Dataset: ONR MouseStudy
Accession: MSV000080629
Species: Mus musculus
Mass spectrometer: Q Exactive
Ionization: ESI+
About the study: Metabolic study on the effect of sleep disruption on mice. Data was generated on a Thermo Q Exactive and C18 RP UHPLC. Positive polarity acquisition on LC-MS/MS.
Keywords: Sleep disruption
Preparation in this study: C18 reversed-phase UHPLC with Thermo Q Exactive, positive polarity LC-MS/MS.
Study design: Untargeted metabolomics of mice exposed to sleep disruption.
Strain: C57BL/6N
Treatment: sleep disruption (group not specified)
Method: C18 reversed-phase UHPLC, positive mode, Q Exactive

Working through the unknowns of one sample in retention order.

{"Title": "S1", "Precursor": 246.1698, "PrecursorCharge": "1+", "RtS": 208, "x": [230.147, 229.143, 211.133, 193.122, 175.112, 165.127, 157.101, 148.120, 147.117, 133.101, 124.087, 123.117, 121.101, 119.086, 105.070, 102.037, 91.054, 81.070], "intensity": [15, 100, 4, 3, 5, 16, 4, 4, 29, 2, 31, 6, 4, 4, 5, 2, 3, 6], "ann": ["", "C12H21O4+ loss of NH3", "", "", "C12H15O+ loss of H9NO3", "C11H17O+ loss of CH7NO3", "", "", "C11H15+ loss of CH9NO4", "", "", "C9H15+", "", "", "C8H9+", "", "", "C6H9+"]}
ID: A weak lead: FA 12:2;O2, C12H20O4, [M+NH4]+.

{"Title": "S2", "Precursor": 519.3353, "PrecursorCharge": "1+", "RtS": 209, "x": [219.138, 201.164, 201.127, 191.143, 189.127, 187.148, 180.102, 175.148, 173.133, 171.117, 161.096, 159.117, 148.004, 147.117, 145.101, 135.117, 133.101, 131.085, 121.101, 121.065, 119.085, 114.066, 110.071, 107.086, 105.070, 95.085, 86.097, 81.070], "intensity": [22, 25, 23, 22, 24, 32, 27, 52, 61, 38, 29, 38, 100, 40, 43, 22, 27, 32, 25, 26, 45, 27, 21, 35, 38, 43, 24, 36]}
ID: Low-mass fragments fit 173.133 C13H17+, 171.117 C13H15+, 159.117 C12H15+, 147.117 C11H15+, 145.101 C11H13+, 135.117 C10H15+, 133.101 C10H13+, 131.085 C10H11+, 121.101 C9H13+, 119.085 C9H11+, 107.086 C8H11+, 105.070 C8H9+, 95.085 C7H11+, 86.097 C5H12N+, 81.070 C6H9+. Commonly read as 86.097 (leucine or isoleucine immonium), though other structures fit.

{"Title": "S3", "Precursor": 468.3071, "PrecursorCharge": "1+", "RtS": 210, "x": [468.308, 424.306, 422.302, 271.206, 185.132, 180.102, 171.117, 159.117, 157.102, 156.077, 147.117, 145.101, 135.117, 133.101, 131.086, 121.101, 119.085, 110.071, 109.101, 107.085, 105.070, 99.080, 95.086, 93.070, 89.060, 84.081, 81.070, 69.070], "intensity": [100, 21, 23, 17, 16, 19, 15, 17, 24, 28, 17, 31, 17, 16, 15, 28, 18, 31, 21, 31, 20, 16, 34, 19, 22, 35, 24, 16], "ann": ["C24H42N3O6+ (precursor)", "", "C23H40N3O4+ loss of CH2O2", "C19H27O+", "C14H17+", "C10H14NO2+", "C13H15+", "C12H15+", "C12H13+", "C6H10N3O2+", "C11H15+", "C11H13+", "C10H15+", "C10H13+", "C10H11+", "C9H13+", "C9H11+", "C5H8N3+", "C8H13+", "C8H11+", "C8H9+", "C6H11O+", "C7H11+", "C7H9+", "", "C5H10N+", "C6H9+", "C5H9+"]}
ID: Ion formula probably C24H42N3O6+. This scan alone may not settle the call.
